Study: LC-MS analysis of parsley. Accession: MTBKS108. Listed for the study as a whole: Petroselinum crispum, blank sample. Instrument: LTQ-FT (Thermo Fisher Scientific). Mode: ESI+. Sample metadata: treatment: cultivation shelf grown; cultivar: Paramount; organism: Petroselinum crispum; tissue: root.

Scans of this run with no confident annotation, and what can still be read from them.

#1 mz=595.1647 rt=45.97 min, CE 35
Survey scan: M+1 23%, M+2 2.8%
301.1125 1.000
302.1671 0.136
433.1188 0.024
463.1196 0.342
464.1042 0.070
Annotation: Ion formula probably C27H31O15+. This scan alone may not settle the call.
Annotated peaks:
302.1671 C22H22O+•
301.1125 C10H21O10+

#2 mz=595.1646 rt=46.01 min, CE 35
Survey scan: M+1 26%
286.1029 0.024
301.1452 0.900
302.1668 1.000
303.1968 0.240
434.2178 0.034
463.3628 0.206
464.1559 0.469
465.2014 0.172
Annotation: Ion formula probably C27H31O15+. This scan alone may not settle the call.

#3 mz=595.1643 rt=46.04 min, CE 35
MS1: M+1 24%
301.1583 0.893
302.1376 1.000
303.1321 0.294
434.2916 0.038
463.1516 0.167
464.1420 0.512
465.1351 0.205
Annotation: Ion formula probably C27H31O15+. This scan alone may not settle the call.
